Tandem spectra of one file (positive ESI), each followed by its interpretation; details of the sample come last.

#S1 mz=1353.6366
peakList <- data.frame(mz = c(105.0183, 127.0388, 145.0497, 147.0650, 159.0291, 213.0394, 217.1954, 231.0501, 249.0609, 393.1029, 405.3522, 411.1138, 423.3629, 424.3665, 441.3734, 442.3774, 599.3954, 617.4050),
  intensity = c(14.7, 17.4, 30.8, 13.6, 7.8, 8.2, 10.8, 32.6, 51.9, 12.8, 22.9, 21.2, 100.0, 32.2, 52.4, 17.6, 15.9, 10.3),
  assignment = c("C3H5O4+", "C6H7O3+", "C6H9O4+", "C6H11O4+", "C6H7O5+", "C9H9O6+", "C16H25+", "C9H11O7+", "C9H13O8+", "C15H21O12+", "C30H45+", "C15H23O13+", "C30H47O+", NA, "C30H49O2+", NA, NA, NA))
-> Tentative composition C63H101O31+. Retention 4.5 min.

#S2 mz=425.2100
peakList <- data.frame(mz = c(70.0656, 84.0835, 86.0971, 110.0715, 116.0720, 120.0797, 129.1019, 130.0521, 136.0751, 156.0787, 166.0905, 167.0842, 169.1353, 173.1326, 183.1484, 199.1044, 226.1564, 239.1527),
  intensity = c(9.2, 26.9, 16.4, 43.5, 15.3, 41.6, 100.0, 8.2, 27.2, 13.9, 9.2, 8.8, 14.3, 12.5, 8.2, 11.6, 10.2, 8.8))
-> Fragments with one fitting formula: 173.1326 C13H17+, 129.1019 C6H13N2O+, 110.0715 C5H8N3+, 70.0656 C4H8N+. Commonly read as 110.0715 (histidine immonium), though other structures fit. Retention 3.4 min.

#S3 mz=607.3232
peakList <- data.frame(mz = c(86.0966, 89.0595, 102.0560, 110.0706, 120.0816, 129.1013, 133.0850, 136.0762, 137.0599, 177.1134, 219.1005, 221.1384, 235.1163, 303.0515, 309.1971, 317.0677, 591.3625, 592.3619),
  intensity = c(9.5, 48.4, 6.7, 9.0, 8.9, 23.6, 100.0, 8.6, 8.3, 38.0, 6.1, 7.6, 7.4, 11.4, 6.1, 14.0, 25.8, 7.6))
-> Fragments with one fitting formula: 137.0599 C8H9O2+, 136.0762 C8H10NO+, 89.0595 C4H9O2+, 86.0966 C5H12N+. Commonly read as 89.0595 (polyethylene glycol unit), though other structures fit. Retention 3.9 min.

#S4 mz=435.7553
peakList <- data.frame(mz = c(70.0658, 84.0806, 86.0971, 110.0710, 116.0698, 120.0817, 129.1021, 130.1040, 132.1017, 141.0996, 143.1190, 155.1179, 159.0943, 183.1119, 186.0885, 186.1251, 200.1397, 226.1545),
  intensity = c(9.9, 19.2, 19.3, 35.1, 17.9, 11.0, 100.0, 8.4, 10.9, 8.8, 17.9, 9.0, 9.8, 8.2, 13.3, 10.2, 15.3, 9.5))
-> Fragments with one fitting formula: 155.1179 C8H15N2O+, 132.1017 C6H14NO2+, 129.1021 C6H13N2O+, 110.0710 C5H8N3+, 84.0806 C5H10N+. Commonly read as 110.0710 (histidine immonium), 84.0806 (lysine or pipecolate immonium), though other structures fit. Retention 3.3 min.

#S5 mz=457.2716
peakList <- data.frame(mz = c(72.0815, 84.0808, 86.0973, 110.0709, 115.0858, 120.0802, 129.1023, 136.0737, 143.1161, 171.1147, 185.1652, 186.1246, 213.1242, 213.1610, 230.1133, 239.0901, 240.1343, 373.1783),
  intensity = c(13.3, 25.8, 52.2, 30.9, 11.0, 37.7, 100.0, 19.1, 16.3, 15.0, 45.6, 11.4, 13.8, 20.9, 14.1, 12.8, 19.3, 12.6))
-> Fragments with one fitting formula: 129.1023 C6H13N2O+, 110.0709 C5H8N3+, 84.0808 C5H10N+. Commonly read as 110.0709 (histidine immonium), 84.0808 (lysine or pipecolate immonium), though other structures fit. Retention 3.5 min.

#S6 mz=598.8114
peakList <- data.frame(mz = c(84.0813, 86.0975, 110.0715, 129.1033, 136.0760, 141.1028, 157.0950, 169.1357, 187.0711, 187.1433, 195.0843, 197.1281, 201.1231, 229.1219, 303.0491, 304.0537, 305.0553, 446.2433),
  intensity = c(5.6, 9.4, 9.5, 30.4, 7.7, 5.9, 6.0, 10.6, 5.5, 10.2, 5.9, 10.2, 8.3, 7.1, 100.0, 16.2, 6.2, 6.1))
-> Fragments with one fitting formula: 141.1028 C7H13N2O+, 136.0760 C8H10NO+, 110.0715 C5H8N3+, 84.0813 C5H10N+. Retention 3.7 min.

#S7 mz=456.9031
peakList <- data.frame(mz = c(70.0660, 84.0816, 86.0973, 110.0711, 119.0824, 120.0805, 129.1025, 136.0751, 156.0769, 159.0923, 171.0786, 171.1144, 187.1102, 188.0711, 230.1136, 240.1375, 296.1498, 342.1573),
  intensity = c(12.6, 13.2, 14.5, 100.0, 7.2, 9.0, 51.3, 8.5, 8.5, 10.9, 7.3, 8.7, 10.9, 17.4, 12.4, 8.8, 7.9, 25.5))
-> Fragments with one fitting formula: 159.0923 C10H11N2+, 156.0769 C6H10N3O2+, 129.1025 C6H13N2O+, 120.0805 C8H10N+, 110.0711 C5H8N3+. Commonly read as 110.0711 (histidine immonium), though other structures fit. Retention 3.7 min.

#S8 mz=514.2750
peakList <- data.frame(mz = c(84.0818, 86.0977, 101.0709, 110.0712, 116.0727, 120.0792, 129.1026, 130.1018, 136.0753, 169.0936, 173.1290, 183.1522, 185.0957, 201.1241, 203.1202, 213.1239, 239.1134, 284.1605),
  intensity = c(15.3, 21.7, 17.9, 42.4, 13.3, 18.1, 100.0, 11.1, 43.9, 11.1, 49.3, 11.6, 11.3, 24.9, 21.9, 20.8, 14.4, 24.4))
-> Fragments with one fitting formula: 173.1290 C8H17N2O2+, 129.1026 C6H13N2O+, 110.0712 C5H8N3+, 101.0709 C4H9N2O+. Commonly read as 110.0712 (histidine immonium), though other structures fit. Retention 3.3 min.

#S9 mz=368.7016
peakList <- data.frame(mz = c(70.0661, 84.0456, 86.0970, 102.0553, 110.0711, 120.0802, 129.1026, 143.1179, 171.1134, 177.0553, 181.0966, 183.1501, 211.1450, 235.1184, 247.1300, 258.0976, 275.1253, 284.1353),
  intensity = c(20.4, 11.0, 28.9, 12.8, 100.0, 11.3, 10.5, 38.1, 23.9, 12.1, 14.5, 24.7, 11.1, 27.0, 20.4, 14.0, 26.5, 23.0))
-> Fragments with one fitting formula: 143.1179 C7H15N2O+, 129.1026 C6H13N2O+, 110.0711 C5H8N3+, 102.0553 C4H8NO2+, 86.0970 C5H12N+. Commonly read as 110.0711 (histidine immonium), 86.0970 (leucine or isoleucine immonium), though other structures fit. Retention 3.4 min.

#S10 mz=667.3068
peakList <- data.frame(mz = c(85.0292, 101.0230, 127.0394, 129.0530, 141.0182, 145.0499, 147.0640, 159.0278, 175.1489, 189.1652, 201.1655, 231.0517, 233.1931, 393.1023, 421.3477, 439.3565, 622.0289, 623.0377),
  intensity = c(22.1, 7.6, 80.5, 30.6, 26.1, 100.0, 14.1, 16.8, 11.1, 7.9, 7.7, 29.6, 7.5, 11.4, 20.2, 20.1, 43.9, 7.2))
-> Fragments with one fitting formula: 145.0499 C6H9O4+, 141.0182 C6H5O4+, 127.0394 C6H7O3+, 101.0230 C4H5O3+. Retention 4.8 min.

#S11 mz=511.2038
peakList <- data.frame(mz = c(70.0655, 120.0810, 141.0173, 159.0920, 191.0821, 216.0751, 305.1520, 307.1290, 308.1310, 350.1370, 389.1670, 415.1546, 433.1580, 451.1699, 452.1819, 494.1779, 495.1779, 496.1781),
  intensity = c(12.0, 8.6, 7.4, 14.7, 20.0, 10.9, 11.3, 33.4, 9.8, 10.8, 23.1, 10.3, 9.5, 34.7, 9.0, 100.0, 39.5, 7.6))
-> Losses from the precursor: NH3 to 494.1779. Fragments with one fitting formula: 159.0920 C10H11N2+, 120.0810 C8H10N+, 70.0655 C4H8N+. Retention 4.3 min.

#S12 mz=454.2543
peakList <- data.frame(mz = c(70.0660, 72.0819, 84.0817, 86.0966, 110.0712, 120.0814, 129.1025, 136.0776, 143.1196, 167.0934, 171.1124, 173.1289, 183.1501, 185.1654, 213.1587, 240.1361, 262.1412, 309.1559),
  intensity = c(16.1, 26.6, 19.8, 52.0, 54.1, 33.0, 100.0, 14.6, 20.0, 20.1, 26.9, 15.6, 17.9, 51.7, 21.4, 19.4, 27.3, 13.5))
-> Fragments with one fitting formula: 173.1289 C8H17N2O2+, 167.0934 C7H11N4O+, 129.1025 C6H13N2O+, 120.0814 C8H10N+, 110.0712 C5H8N3+, 86.0966 C5H12N+. Commonly read as 120.0814 (phenylalanine immonium), 110.0712 (histidine immonium), 86.0966 (leucine or isoleucine immonium), though other structures fit. Retention 3.5 min.

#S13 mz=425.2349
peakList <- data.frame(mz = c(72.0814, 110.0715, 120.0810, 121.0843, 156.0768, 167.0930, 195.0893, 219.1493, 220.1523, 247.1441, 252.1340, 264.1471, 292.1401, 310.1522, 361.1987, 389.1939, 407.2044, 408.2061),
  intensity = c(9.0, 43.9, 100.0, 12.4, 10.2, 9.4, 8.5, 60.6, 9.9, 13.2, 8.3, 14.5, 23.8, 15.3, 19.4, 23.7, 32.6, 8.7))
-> Fragments with one fitting formula: 167.0930 C7H11N4O+, 156.0768 C6H10N3O2+, 120.0810 C8H10N+, 110.0715 C5H8N3+. Commonly read as 120.0810 (phenylalanine immonium), 110.0715 (histidine immonium), though other structures fit. Retention 3.5 min.

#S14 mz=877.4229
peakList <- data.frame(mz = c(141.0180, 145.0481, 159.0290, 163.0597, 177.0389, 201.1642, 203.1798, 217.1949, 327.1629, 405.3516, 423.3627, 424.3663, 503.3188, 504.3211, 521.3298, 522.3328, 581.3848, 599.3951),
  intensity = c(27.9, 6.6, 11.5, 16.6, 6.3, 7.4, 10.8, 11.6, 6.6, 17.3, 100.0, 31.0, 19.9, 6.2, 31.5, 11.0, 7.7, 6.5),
  assignment = c("C6H5O4+", NA, "C6H7O5+", "C6H11O5+", "C6H9O6+", "C15H21+", "C15H23+", "C16H25+", "C17H27O4S+", "C30H45+", "C30H47O+", NA, "C30H47O4S+", NA, "C30H49O5S+", NA, "C36H53O6+", "C36H55O7+"))
-> C42H69O17S+; most likely C42H68O17S as [M+H]+. No structure assigned. Class: Prenol lipids. Retention 4.8 min.

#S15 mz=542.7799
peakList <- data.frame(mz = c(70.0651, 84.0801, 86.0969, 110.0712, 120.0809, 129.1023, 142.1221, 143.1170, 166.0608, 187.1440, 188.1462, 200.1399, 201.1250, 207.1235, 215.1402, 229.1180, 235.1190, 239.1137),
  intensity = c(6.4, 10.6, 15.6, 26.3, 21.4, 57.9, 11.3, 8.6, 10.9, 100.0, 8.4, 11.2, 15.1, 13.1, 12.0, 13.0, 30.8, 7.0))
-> Fragments with one fitting formula: 166.0608 C7H8N3O2+, 129.1023 C6H13N2O+, 120.0809 C8H10N+, 110.0712 C5H8N3+, 86.0969 C5H12N+, 70.0651 C4H8N+. Commonly read as 120.0809 (phenylalanine immonium), 110.0712 (histidine immonium), 86.0969 (leucine or isoleucine immonium), though other structures fit. Retention 3.5 min.

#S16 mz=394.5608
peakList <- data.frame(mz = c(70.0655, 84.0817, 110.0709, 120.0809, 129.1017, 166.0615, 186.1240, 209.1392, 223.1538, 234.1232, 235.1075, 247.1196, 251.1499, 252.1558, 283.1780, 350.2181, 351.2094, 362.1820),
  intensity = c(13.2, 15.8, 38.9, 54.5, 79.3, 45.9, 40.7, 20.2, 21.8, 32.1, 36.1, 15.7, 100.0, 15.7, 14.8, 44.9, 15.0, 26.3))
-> Fragments with one fitting formula: 120.0809 C8H10N+, 110.0709 C5H8N3+, 70.0655 C4H8N+. Commonly read as 120.0809 (phenylalanine immonium), 110.0709 (histidine immonium), though other structures fit. Retention 3.7 min.

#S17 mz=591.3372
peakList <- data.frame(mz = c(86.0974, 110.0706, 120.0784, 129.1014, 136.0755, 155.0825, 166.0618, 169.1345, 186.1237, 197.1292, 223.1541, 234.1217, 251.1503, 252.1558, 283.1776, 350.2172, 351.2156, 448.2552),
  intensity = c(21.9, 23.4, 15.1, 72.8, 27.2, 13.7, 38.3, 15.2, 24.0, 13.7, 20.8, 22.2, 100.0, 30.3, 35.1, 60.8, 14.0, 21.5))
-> Fragments with one fitting formula: 136.0755 C8H10NO+. Commonly read as 136.0755 (tyrosine immonium), though other structures fit. Retention 3.7 min.

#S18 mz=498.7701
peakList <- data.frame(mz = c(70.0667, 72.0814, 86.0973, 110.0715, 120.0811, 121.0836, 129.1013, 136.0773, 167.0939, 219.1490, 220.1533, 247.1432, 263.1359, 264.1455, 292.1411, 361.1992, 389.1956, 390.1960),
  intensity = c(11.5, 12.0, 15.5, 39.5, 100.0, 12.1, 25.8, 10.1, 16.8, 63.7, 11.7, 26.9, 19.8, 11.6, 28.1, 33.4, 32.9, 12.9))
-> Fragments with one fitting formula: 120.0811 C8H10N+, 110.0715 C5H8N3+, 72.0814 C4H10N+. Commonly read as 120.0811 (phenylalanine immonium), 110.0715 (histidine immonium), though other structures fit. Retention 4.0 min.

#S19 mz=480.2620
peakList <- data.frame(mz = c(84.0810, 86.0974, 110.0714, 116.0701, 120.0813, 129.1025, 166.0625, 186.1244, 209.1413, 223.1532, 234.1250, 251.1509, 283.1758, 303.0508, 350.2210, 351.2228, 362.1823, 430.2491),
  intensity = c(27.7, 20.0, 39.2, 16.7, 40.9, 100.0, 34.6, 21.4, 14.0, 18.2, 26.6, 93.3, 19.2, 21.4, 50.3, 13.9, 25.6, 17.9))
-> Fragments with one fitting formula: 129.1025 C6H13N2O+, 120.0813 C8H10N+, 110.0714 C5H8N3+, 84.0810 C5H10N+. Commonly read as 120.0813 (phenylalanine immonium), 110.0714 (histidine immonium), 84.0810 (lysine or pipecolate immonium), though other structures fit. Retention 3.6 min.

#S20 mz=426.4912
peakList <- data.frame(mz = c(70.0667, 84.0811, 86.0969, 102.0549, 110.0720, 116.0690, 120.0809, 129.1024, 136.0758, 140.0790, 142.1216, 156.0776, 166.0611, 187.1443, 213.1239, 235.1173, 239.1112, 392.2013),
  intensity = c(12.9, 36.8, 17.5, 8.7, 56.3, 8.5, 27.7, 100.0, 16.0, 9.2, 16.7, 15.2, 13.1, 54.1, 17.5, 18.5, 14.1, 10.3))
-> Fragments with one fitting formula: 136.0758 C8H10NO+, 129.1024 C6H13N2O+, 120.0809 C8H10N+, 102.0549 C4H8NO2+, 86.0969 C5H12N+, 84.0811 C5H10N+. Commonly read as 136.0758 (tyrosine immonium), 120.0809 (phenylalanine immonium), 86.0969 (leucine or isoleucine immonium), though other structures fit. Retention 3.2 min.

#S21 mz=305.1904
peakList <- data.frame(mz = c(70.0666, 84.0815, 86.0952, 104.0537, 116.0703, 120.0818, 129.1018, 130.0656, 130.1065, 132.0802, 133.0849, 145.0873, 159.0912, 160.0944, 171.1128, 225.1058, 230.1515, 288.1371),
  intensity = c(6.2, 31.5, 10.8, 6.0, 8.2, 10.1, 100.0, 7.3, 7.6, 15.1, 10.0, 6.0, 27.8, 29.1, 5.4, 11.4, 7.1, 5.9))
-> Fragments with one fitting formula: 171.1128 C8H15N2O2+, 116.0703 C5H10NO2+. Retention 3.2 min.

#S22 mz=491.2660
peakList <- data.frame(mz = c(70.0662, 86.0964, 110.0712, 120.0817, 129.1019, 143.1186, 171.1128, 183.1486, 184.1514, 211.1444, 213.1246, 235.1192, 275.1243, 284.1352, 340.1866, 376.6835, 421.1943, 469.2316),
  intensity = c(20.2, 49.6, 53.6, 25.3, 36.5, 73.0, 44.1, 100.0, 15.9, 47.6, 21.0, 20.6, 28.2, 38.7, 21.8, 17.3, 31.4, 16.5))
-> Fragments with one fitting formula: 171.1128 C8H15N2O2+, 129.1019 C6H13N2O+, 110.0712 C5H8N3+, 86.0964 C5H12N+. Commonly read as 110.0712 (histidine immonium), 86.0964 (leucine or isoleucine immonium), though other structures fit. Retention 3.4 min.

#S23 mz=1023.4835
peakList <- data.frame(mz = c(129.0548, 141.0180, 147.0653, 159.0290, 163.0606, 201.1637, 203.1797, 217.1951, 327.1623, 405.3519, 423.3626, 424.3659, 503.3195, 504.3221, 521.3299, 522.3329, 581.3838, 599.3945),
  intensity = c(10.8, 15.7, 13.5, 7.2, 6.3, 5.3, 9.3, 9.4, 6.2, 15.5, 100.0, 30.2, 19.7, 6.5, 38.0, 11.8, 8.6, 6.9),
  assignment = c("C6H9O3+", "C6H5O4+", "C6H11O4+", "C6H7O5+", "C6H11O5+", "C15H21+", "C15H23+", "C16H25+", "C17H27O4S+", "C30H45+", "C30H47O+", NA, "C30H47O4S+", NA, NA, NA, "C36H53O6+", "C36H55O7+"))
-> C48H79O21S+; most likely C48H78O21S as [M+H]+. No structure assigned. Retention 4.7 min.

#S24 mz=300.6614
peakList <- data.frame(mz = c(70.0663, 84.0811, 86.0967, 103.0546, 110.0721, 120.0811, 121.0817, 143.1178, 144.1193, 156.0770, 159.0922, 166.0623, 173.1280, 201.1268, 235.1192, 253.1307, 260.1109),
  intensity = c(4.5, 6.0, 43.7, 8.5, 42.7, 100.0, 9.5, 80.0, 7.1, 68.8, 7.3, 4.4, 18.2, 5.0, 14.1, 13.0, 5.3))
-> Fragments with one fitting formula: 86.0967 C5H12N+, 84.0811 C5H10N+. Commonly read as 86.0967 (leucine or isoleucine immonium), though other structures fit. Retention 3.3 min.

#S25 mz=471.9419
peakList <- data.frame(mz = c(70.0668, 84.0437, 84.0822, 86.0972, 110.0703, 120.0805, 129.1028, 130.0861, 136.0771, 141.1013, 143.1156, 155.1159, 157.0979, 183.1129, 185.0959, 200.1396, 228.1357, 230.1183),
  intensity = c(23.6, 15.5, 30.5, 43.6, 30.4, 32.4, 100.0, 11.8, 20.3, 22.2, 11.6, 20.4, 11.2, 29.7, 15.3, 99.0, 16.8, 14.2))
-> Fragments with one fitting formula: 130.0861 C6H12NO2+, 129.1028 C6H13N2O+, 120.0805 C8H10N+. Commonly read as 120.0805 (phenylalanine immonium), though other structures fit. Retention 3.4 min.

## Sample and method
Source given for the study: food metagenome
MS platform: maXis
Extract: ethanol-water (19:1)
Food category: food_source_plant
Setting: solid material, frozen
Material: Beans_string_green_cooked_NS_as_to_form_fat_not_added_in_cooking
Method: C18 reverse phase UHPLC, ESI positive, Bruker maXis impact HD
Dataset: GFOP - Food - Beverage - Data set 1
